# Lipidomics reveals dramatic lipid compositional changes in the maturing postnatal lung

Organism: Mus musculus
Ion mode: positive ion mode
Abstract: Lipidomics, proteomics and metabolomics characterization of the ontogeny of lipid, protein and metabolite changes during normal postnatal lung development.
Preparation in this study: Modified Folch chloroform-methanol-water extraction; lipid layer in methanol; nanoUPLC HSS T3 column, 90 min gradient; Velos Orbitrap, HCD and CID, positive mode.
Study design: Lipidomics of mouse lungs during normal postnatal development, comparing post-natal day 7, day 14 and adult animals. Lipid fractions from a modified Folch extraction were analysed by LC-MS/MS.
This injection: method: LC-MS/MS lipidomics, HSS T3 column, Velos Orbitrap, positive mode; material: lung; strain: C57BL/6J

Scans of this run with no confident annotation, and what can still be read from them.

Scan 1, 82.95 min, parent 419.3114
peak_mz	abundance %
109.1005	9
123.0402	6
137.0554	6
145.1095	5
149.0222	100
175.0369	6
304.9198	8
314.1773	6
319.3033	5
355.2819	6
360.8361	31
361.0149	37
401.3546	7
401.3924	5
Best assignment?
Tentatively Diisononyl phthalate, CC(C)CCCCCCOC(=O)c1ccccc1C(=O)OCCCCCCC(C)C or a related isomer (C26H42O4, [M+H]+).
Chance of each structure for C26H42O4 [M+H]+: Diisononyl phthalate, CC(C)CCCCCCOC(=O)c1ccccc1C(=O)OCCCCCCC(C)C, p=24%; none of these, p=76%
Peak assignments: 109.1005 = C8H13+; 149.0222 = C8H5O3+; 175.0369 = C10H7O3+; 355.2819 = C21H39O4+ (loss of C5H4)

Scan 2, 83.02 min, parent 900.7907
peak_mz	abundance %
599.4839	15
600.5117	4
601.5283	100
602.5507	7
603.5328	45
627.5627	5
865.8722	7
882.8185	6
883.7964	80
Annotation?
Ion formula probably C57H106NO6+.

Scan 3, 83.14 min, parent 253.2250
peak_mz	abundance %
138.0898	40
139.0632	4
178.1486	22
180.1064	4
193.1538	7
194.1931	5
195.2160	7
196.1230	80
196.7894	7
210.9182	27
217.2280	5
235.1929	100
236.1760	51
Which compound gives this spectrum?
The ion is C15H29N2O+. A better scan would help confirm this. Some main peaks are unassigned, so the spectrum may be mixed.

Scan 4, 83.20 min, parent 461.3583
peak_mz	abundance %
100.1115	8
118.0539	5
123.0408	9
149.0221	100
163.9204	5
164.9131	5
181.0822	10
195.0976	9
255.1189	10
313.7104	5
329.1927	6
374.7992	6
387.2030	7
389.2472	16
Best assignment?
Likely formula C29H48O4 ([M+H]+, ion C29H49O4+). Likely class: Benzene and substituted derivatives.
Chance of each structure for C29H48O4 [M+H]+: 1-O-decyl 2-O-undecyl benzene-1,2-dicarboxylate, CCCCCCCCCCCOC(=O)c1ccccc1C(=O)OCCCCCCCCCC, p=20%; 2-henicosoxycarbonylbenzoic acid, CCCCCCCCCCCCCCCCCCCCCOC(=O)c1ccccc1C(=O)O, p=7%; none of these, p=73%
Peak assignments: 149.0221 = C8H5O3+

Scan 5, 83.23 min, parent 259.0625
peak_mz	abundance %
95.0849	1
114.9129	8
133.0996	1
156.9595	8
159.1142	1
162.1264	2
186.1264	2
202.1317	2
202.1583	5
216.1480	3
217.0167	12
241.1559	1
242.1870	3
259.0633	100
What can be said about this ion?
Mass differences fit C3H6 to 217.0167. By mass alone: 95.0849 C7H11+.

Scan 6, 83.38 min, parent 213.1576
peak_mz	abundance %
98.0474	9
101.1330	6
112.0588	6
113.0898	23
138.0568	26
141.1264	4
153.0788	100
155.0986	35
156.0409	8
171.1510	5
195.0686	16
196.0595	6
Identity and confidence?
The ion is C11H21N2O2+. A better scan would help confirm this.

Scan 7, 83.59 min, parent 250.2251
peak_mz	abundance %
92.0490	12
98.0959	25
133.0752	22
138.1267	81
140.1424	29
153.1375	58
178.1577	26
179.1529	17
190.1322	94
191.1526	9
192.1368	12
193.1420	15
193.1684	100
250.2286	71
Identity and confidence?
By mass alone: 153.1375 C9H17N2+, 140.1424 C9H18N+, 138.1267 C9H16N+, 98.0959 C6H12N+.

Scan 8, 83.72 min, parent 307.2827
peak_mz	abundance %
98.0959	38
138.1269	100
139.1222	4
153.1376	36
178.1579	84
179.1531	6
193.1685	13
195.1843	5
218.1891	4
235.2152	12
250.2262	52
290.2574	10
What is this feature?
Tentatively CCC1CC(=NN=C2CC(C)(C)NC(C)(C)C2)CC(C)(C)N1 or a related isomer (C18H34N4, [M+H]+).
Chance of each structure for C18H34N4 [M+H]+: CC1(C)CC(=NN=C2CC(C)(C)NC(C)(C)C2)CC(C)(C)N1, p=22%; CCC1CC(=NN=C2CC(C)(C)NC(C)(C)C2)CC(C)(C)N1, p=9%; none of these, p=69%
Peak assignments: 98.0959 = C6H12N+; 138.1269 = C9H16N+; 139.1222 = C8H15N2+; 153.1376 = C9H17N2+; 178.1579 = C12H20N+; 179.1531 = C11H19N2+; 193.1685 = C12H21N2+; 195.1843 = C12H23N2+; 218.1891 = C15H24N+ (loss of C3H11N3); 235.2152 = C15H27N2+ (loss of C3H8N2); 250.2262 = C15H28N3+ (loss of C3H7N); 290.2574 = C18H32N3+ (loss of NH3)

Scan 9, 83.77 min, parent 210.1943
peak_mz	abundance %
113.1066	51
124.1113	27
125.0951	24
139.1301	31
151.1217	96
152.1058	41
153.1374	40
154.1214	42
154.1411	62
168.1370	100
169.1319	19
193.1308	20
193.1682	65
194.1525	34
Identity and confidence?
Ion formula probably C12H24N3+. This spectrum alone may not be enough to confirm it. Some main peaks are unassigned, so the spectrum may be mixed.

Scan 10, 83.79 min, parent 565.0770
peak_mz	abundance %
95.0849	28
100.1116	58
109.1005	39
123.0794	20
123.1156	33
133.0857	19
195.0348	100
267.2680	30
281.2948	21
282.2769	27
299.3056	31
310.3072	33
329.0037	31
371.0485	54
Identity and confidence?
By mass alone: 123.1156 C9H15+, 123.0794 C8H11O+, 109.1005 C8H13+, 100.1116 C6H14N+, 95.0849 C7H11+.

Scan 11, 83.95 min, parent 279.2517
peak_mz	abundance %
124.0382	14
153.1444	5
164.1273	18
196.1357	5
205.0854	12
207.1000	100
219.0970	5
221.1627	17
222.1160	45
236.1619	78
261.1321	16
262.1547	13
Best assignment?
Ion formula probably C16H31N4+. A better scan would help confirm this. Some main peaks are unassigned, so the spectrum may be mixed.

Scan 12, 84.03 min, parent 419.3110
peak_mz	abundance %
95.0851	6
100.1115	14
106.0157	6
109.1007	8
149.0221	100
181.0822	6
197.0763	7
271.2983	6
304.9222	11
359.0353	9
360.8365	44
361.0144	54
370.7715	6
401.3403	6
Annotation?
Tentatively Diisononyl phthalate, CC(C)CCCCCCOC(=O)c1ccccc1C(=O)OCCCCCCC(C)C or a related isomer (C26H42O4, [M+H]+).

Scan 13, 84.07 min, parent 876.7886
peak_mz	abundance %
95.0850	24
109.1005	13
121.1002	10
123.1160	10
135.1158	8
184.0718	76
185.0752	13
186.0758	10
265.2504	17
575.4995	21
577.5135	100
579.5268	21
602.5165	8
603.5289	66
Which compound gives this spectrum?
By mass alone: 135.1158 C10H15+, 123.1160 C9H15+, 121.1002 C9H13+, 109.1005 C8H13+, 95.0850 C7H11+.

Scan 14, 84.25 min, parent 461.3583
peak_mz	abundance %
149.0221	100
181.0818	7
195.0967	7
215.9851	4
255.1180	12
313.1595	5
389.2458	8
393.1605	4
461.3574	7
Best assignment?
Likely formula C29H48O4 ([M+H]+, ion C29H49O4+). Likely class: Benzene and substituted derivatives.
Chance of each structure for C29H48O4 [M+H]+: 1-O-decyl 2-O-undecyl benzene-1,2-dicarboxylate, CCCCCCCCCCCOC(=O)c1ccccc1C(=O)OCCCCCCCCCC, p=20%; 2-henicosoxycarbonylbenzoic acid, CCCCCCCCCCCCCCCCCCCCCOC(=O)c1ccccc1C(=O)O, p=7%; none of these, p=73%
Peak assignments: 149.0221 = C8H5O3+; 461.3574 = C29H49O4+ precursor

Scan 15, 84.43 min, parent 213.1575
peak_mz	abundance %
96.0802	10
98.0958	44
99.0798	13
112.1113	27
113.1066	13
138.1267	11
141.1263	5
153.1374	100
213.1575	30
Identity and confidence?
Likely formula C11H20N2O2 ([M+H]+, ion C11H21N2O2+).
Peak assignments: 96.0802 = C6H10N+; 98.0958 = C6H12N+; 99.0798 = C6H11O+; 112.1113 = C7H14N+; 113.1066 = C6H13N2+; 138.1267 = C9H16N+ (loss of C2H5NO2); 141.1263 = C9H17O+ (loss of C2H4N2O); 153.1374 = C9H17N2+ (loss of C2H4O2); 213.1575 = C11H21N2O2+ precursor

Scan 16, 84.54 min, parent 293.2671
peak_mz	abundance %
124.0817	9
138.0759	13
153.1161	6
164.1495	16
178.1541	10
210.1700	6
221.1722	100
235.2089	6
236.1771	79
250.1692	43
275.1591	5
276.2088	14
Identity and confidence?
The ion is C17H33N4+. A better scan would help confirm this. Some main peaks are unassigned, so the spectrum may be mixed.

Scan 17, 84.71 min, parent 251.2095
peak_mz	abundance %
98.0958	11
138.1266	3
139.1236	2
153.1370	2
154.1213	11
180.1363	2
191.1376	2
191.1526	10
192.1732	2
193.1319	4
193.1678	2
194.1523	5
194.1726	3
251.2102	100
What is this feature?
Candidate ion formulas, none certain: C15H27N2O+ (score 0.49, explains 76%). By mass alone: 154.1213 C9H16NO+, 153.1370 C9H17N2+, 138.1266 C9H16N+, 98.0958 C6H12N+.

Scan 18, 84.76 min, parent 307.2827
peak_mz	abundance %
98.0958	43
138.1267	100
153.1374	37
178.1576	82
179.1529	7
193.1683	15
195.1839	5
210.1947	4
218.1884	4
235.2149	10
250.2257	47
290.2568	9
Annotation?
Tentatively CCC1CC(=NN=C2CC(C)(C)NC(C)(C)C2)CC(C)(C)N1 or a related isomer (C18H34N4, [M+H]+).
Chance of each structure for C18H34N4 [M+H]+: CC1(C)CC(=NN=C2CC(C)(C)NC(C)(C)C2)CC(C)(C)N1, p=22%; CCC1CC(=NN=C2CC(C)(C)NC(C)(C)C2)CC(C)(C)N1, p=9%; none of these, p=69%
Peak assignments: 98.0958 = C6H12N+; 138.1267 = C9H16N+; 153.1374 = C9H17N2+; 178.1576 = C12H20N+; 179.1529 = C11H19N2+; 193.1683 = C12H21N2+; 195.1839 = C12H23N2+; 210.1947 = C12H24N3+ (loss of C6H11N); 218.1884 = C15H24N+ (loss of C3H11N3); 235.2149 = C15H27N2+ (loss of C3H8N2); 250.2257 = C15H28N3+ (loss of C3H7N); 290.2568 = C18H32N3+ (loss of NH3)

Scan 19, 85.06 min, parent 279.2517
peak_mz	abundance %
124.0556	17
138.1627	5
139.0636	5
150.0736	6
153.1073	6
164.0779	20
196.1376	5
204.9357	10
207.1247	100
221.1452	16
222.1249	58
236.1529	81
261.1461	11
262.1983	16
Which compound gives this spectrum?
Ion formula probably C16H31N4+. A better scan would help confirm this. Some main peaks are unassigned, so the spectrum may be mixed.

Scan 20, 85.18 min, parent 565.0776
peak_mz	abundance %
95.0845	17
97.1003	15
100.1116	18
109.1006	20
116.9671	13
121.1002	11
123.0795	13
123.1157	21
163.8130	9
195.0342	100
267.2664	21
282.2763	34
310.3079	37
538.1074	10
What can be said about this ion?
By mass alone: 123.1157 C9H15+, 123.0795 C8H11O+, 121.1002 C9H13+, 109.1006 C8H13+, 100.1116 C6H14N+, 97.1003 C7H13+, 95.0845 C7H11+.

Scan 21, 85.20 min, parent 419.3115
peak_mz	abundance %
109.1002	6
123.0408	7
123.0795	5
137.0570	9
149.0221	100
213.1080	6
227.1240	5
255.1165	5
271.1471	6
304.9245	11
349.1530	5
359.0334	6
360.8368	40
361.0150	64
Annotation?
Tentatively Diisononyl phthalate, CC(C)CCCCCCOC(=O)c1ccccc1C(=O)OCCCCCCC(C)C or a related isomer (C26H42O4, [M+H]+).

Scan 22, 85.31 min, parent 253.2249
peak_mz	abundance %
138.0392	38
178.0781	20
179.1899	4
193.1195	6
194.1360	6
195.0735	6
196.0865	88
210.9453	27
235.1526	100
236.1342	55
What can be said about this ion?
The ion is C15H29N2O+. A better scan would help confirm this. Some main peaks are unassigned, so the spectrum may be mixed.

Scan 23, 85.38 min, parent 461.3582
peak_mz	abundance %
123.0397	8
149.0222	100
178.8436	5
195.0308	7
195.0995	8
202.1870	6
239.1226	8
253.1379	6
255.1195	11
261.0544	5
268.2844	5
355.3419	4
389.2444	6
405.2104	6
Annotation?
Likely formula C29H48O4 ([M+H]+, ion C29H49O4+). Likely class: Benzene and substituted derivatives.
Chance of each structure for C29H48O4 [M+H]+: 1-O-decyl 2-O-undecyl benzene-1,2-dicarboxylate, CCCCCCCCCCCOC(=O)c1ccccc1C(=O)OCCCCCCCCCC, p=20%; 2-henicosoxycarbonylbenzoic acid, CCCCCCCCCCCCCCCCCCCCCOC(=O)c1ccccc1C(=O)O, p=7%; none of these, p=73%
Peak assignments: 149.0222 = C8H5O3+; 195.0995 = C11H15O3+

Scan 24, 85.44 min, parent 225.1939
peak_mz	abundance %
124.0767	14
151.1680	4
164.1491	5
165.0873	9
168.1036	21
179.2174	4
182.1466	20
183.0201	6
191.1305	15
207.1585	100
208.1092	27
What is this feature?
The ion is C13H25N2O+. A better scan would help confirm this. Some main peaks are unassigned, so the spectrum may be mixed.

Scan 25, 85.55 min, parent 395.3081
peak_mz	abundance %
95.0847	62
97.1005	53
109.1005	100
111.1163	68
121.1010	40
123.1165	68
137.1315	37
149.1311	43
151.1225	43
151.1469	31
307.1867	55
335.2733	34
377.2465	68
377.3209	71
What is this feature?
By mass alone: 151.1469 C11H19+, 151.1225 C9H15N2+, 149.1311 C11H17+, 137.1315 C10H17+, 123.1165 C9H15+, 121.1010 C9H13+, 111.1163 C8H15+, 109.1005 C8H13+, 97.1005 C7H13+, 95.0847 C7H11+.

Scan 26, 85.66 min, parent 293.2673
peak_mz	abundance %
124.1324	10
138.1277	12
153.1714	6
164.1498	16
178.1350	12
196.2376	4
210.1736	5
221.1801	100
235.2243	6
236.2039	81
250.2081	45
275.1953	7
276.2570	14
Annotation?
The ion is C17H33N4+. A better scan would help confirm this. Some main peaks are unassigned, so the spectrum may be mixed.

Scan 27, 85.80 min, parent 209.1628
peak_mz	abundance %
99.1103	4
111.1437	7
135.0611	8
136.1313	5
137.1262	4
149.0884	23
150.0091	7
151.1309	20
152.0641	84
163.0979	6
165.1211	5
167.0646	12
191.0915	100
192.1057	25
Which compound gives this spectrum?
The ion is C12H21N2O+. A better scan would help confirm this. Some main peaks are unassigned, so the spectrum may be mixed.

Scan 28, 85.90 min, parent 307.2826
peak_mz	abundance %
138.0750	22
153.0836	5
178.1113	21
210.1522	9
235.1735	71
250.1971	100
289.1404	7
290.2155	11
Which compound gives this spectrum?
The ion is C18H35N4+. A better scan would help confirm this. Some main peaks are unassigned, so the spectrum may be mixed.

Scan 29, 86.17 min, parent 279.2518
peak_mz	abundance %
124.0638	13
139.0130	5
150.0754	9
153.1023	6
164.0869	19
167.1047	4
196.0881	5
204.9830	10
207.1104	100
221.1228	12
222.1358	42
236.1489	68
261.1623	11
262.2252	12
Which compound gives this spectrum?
Ion formula probably C16H31N4+. A better scan would help confirm this. Some main peaks are unassigned, so the spectrum may be mixed.
